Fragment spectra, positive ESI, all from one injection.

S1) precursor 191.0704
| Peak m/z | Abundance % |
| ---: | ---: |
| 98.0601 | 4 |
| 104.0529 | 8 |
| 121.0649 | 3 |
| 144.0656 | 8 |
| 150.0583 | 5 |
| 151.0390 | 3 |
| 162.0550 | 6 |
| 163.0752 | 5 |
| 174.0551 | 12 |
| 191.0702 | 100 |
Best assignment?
Best ion formula, uncertain: C11H11O3+. This scan alone may not settle the call. Retention time: 58 s.

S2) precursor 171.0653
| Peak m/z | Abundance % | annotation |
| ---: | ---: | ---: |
| 72.0444 | 22 |  |
| 85.0284 | 22 | C4H5O2+ (loss of C4H6O2) |
| 89.0709 | 41 |  |
| 111.0441 | 100 | C6H7O2+ (loss of C2H4O2) |
| 113.0233 | 21 | C5H5O3+ (loss of C3H6O) |
| 125.0597 | 42 | C7H9O2+ (loss of CH2O2) |
| 148.9770 | 45 |  |
| 152.0342 | 21 |  |
| 153.0548 | 29 | C8H9O3+ (loss of H2O) |
| 171.0656 | 49 | precursor |
What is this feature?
C8H11O4+; most likely C8H10O4 as [M+H]+. No structure assigned. Retention time: 58 s.

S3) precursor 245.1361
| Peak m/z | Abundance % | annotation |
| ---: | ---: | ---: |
| 125.0234 | 3 |  |
| 151.0727 | 27 |  |
| 163.0729 | 4 | C6H7N6+ (loss of C2H10O3) |
| 165.0884 | 100 | C6H9N6+ (loss of C2H8O3) |
| 181.0836 | 4 | C6H9N6O+ (loss of C2H8O2) |
| 183.0995 | 3 |  |
| 195.0990 | 63 | C7H11N6O+ (loss of CH6O2) |
| 203.0671 | 3 |  |
| 213.1092 | 4 |  |
| 227.1251 | 19 | C8H15N6O2+ (loss of H2O) |
Best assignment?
Best ion formula, uncertain: C8H17N6O3+. Retention time: 56 s.
Structure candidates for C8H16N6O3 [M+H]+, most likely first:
  COCNc1nc(NCO)nc(NCOC)n1 (0.30)
  COCN(COC)c1nc(N)nc(NCO)n1 (0.18)
  none of these (0.52)

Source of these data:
Organism: Alternaria
Mass spectrometer: Q Exactive
Method: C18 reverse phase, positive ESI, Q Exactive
Time: 3 weeks
Extract: ethyl acetate
Material: fungal culture extract
Study: Chemical and Genetic Fungal Diversity
Repository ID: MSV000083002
